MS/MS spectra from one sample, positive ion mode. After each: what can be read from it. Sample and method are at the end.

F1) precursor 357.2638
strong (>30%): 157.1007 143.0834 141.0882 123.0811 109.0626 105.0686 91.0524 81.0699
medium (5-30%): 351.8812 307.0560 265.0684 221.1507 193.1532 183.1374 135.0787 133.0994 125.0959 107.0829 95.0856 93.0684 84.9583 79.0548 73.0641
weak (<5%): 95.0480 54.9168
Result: Ion C20H37O5+, likely [M+H]+ of C20H36O5; structure open. Elutes at 411 s.

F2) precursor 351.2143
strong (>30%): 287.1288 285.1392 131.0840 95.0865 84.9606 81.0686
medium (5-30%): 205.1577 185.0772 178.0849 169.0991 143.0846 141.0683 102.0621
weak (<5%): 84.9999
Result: Tentative composition C18H32NaO5+. The call may need more than this one scan. Elutes at 411 s.

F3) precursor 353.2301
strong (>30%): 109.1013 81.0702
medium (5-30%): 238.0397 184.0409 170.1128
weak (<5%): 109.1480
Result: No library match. Formula candidates: C24H33S+, score 0.20. Fragments with one fitting formula: 109.1013 C8H13+, 81.0702 C6H9+. Elutes at 411 s.

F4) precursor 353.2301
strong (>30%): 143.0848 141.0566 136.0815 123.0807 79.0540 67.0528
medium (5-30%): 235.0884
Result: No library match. No formula scored well. Fragments with one fitting formula: 143.0848 C11H11+, 123.0807 C8H11O+, 79.0540 C6H7+. Elutes at 413 s.

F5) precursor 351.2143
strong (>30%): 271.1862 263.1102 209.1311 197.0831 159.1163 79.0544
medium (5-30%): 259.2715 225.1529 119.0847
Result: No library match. No formula scored well. Fragments with one fitting formula: 159.1163 C12H15+, 119.0847 C9H11+, 79.0544 C6H7+. Elutes at 414 s.

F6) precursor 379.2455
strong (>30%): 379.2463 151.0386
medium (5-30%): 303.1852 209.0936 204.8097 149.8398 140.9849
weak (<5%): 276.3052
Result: Composition C20H36NaO5+; not identified further. This ion alone may not settle the call. Elutes at 415 s.

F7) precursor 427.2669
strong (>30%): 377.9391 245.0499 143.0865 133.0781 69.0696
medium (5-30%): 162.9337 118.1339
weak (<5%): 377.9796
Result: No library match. No formula scored well. Fragments with one fitting formula: 118.1339 C5H16N3+, 69.0696 C5H9+. Elutes at 415 s.

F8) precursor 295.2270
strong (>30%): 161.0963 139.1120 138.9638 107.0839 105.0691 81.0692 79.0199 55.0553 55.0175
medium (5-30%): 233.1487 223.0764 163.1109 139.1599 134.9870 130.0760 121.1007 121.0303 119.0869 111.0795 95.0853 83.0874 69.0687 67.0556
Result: Composition C18H31O3+; not identified further. Likely class: Fatty Acyls. Elutes at 416 s.
Assigned peaks: 163.1109: C11H15O+; 161.0963: C11H13O+; 139.1120: C9H15O+; 121.1007: C9H13+; 111.0795: C7H11O+; 105.0691: C8H9+; 95.0853: C7H11+; 81.0692: C6H9+; 55.0175: C3H3O+

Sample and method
Sample origin: Austrobuxus carunculatus
Preparation in this study: Fruit extracted with ethyl acetate; Agilent 6540 Q-TOF LC-MS/MS, DDA, positive ionisation.
Study design: Ethyl acetate extract of Austrobuxus carunculatus fruit was analysed by data-dependent LC-MS/MS in positive ionisation mode for natural product profiling. No comparison groups are defined.
Run details: method: Agilent 6540 Q-TOF, DDA, positive mode; extract: ethyl acetate; material: fruit
Data set: Austrobuxus carunculatus submission
Tags: Plant, Austrobuxus, Natural Product, Picrodendraceae
